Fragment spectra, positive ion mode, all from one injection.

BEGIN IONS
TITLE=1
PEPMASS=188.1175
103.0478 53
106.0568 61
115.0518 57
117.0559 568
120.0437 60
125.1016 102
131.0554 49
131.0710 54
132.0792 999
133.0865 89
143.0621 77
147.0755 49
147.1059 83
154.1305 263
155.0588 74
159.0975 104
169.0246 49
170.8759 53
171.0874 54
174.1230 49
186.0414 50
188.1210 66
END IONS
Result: C11H14N3+; most likely C11H13N3 as [M+H]+. No structure assigned. This scan alone may not settle the call. It comes off at 2.9 min.

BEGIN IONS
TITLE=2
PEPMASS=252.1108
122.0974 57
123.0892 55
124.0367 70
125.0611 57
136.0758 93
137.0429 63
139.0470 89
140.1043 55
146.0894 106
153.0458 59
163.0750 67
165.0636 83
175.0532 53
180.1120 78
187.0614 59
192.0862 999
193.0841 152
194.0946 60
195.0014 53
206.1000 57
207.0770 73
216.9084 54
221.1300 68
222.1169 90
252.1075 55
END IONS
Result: Small ions: 122.0974 C8H12N+. It comes off at 1.7 min.

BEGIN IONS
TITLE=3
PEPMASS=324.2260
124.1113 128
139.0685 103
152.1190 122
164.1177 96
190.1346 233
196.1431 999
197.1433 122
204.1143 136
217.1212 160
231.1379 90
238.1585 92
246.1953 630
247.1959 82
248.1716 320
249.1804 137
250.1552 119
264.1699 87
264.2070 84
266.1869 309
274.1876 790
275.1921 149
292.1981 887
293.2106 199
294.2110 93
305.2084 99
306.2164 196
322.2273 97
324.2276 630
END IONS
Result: Mass differences fit H2O to 306.2164, CH4O to 292.1981. It comes off at 4.3 min.

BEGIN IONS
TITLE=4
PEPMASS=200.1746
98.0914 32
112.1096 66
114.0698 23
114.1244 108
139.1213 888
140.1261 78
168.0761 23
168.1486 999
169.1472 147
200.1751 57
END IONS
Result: C10H22N3O+; most likely C10H21N3O as [M+H]+. No structure assigned. It comes off at 3.9 min.

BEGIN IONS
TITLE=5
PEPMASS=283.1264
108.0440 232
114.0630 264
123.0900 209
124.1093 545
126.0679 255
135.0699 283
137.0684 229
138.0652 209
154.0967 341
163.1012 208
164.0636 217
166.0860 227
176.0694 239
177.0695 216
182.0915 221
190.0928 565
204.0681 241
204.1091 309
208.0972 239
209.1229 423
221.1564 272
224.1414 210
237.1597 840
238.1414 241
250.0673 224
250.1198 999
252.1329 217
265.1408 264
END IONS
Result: Mass differences fit C6H10O4 to 137.0684. It comes off at 2.7 min.

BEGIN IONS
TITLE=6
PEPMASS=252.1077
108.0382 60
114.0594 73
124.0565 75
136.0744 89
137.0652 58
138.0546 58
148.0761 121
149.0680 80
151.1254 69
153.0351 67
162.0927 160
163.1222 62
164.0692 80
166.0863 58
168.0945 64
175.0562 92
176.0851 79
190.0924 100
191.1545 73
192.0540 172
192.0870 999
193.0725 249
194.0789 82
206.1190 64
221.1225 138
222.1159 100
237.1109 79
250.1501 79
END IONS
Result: Mass differences fit C2H4O2 to 192.0870. It comes off at 2.6 min.

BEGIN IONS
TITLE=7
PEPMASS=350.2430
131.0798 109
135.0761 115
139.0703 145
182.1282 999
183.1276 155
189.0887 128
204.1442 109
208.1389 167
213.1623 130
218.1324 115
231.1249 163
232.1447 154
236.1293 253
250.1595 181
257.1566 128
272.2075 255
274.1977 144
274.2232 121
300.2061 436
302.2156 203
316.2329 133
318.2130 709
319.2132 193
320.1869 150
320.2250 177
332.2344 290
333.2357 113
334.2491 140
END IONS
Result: Mass differences fit H2O to 332.2344. Small ions: 131.0798 C5H11N2O2+. It comes off at 4.5 min.

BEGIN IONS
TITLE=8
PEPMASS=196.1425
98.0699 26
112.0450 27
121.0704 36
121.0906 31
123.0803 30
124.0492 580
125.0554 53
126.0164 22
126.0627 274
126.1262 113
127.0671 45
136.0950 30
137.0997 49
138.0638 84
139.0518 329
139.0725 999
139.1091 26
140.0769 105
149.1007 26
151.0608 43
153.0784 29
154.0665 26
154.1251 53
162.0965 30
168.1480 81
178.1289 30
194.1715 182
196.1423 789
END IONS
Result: C10H18N3O+; most likely C10H17N3O as [M+H]+. No structure assigned. This scan alone may not settle the call. It comes off at 3.9 min.

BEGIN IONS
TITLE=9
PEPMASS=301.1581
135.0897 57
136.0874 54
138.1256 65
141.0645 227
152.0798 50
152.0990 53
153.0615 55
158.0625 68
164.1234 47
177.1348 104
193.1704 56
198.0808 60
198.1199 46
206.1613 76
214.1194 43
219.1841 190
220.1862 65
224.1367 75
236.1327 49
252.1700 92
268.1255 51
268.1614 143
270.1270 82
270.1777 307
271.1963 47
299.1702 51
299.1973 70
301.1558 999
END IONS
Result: Unassigned. It comes off at 3.2 min.

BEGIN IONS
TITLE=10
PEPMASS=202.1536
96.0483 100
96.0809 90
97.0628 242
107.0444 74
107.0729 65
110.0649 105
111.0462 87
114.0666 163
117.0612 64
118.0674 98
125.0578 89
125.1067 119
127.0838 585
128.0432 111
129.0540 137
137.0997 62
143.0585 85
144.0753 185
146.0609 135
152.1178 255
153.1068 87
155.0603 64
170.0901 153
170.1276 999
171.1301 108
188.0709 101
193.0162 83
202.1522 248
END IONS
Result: Mass differences fit CH4O to 170.1276. Small ions: 144.0753 C5H10N3O2+, 96.0809 C6H10N+. It comes off at 0.9 min.

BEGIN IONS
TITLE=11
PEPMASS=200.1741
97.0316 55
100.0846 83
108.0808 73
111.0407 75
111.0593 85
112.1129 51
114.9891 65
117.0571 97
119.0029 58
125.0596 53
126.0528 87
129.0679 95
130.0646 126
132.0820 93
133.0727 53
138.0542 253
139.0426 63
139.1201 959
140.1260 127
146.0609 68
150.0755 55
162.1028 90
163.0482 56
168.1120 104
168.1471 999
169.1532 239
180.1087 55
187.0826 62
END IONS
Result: Mass differences fit CH4O to 168.1471. It comes off at 2.9 min.

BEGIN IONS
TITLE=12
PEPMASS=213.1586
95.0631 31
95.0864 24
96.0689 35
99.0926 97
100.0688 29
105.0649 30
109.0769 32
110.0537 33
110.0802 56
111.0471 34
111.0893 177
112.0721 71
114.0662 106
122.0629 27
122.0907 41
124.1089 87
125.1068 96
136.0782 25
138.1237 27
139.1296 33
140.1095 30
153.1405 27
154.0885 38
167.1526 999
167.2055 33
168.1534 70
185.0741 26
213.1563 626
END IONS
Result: Formula candidates: C11H21N2O2+, score 0.48. Mass differences fit CH2O2 to 167.1526. Small ions: 99.0926 C5H11N2+. It comes off at 2.4 min.

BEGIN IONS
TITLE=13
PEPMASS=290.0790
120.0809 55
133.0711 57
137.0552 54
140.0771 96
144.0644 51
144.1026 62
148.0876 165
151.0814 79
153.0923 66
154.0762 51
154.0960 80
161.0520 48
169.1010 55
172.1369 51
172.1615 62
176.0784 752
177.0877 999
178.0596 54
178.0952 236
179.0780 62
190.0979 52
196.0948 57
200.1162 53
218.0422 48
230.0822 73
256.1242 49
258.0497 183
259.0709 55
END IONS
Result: Small ions: 153.0923 C9H13O2+, 120.0809 C8H10N+. It comes off at 1.0 min.

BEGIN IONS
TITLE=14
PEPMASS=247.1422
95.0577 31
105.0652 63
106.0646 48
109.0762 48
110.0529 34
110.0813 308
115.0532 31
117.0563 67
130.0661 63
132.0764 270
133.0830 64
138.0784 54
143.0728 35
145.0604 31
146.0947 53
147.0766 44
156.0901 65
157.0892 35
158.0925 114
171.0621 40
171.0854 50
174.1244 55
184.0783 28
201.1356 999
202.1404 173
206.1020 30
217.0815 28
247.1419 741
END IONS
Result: Tentative composition C14H19N2O2+. This scan alone may not settle the call. It comes off at 2.7 min.

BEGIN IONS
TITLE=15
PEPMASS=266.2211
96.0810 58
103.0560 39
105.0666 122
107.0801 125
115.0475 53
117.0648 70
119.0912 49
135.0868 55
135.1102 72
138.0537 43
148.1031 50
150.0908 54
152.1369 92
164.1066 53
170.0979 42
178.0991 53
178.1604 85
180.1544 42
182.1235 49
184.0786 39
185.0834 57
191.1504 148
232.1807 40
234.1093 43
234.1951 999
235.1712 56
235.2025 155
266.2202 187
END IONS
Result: Mass differences fit CH4O to 234.1951. Small ions: 96.0810 C6H10N+. It comes off at 4.4 min.

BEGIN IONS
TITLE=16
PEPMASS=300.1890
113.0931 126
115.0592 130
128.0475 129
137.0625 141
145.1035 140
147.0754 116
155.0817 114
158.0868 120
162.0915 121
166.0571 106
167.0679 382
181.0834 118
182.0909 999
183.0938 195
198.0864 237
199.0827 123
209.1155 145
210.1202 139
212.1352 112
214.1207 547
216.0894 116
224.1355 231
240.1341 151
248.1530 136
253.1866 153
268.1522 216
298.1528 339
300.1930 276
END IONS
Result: Tentative composition C14H26N3O4+. Another ion of the same compound would help confirm this. It comes off at 3.9 min.

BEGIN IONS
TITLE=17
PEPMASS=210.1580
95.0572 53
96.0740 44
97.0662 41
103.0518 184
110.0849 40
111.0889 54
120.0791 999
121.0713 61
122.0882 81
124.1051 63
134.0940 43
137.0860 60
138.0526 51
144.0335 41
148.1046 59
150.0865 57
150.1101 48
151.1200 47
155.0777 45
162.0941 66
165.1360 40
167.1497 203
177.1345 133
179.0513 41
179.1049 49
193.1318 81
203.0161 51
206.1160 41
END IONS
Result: Formula candidates: C11H20N3O+, score 0.10. It comes off at 2.4 min.

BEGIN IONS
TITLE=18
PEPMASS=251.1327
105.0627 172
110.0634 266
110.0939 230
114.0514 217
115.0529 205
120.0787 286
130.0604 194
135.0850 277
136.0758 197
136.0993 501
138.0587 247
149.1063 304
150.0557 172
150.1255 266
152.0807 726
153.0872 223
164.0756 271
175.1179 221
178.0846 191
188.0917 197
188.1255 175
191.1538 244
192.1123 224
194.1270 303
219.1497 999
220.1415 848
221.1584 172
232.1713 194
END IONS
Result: No confident match or formula. It comes off at 3.6 min.

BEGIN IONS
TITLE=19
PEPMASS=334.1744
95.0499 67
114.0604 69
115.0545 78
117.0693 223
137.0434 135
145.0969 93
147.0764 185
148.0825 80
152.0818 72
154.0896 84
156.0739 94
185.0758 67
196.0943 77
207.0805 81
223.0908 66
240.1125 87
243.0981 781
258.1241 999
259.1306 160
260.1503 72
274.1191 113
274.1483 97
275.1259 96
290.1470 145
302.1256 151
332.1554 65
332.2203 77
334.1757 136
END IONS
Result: Formula candidates: C17H24N3O4+, score 0.33. Small ions: 115.0545 C9H7+. It comes off at 3.9 min.

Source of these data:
Source given for the study: animalia
MS platform: maXis
Preparation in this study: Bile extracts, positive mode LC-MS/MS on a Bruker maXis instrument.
Method: positive mode LC-MS/MS, maXis
Material: bile
Project: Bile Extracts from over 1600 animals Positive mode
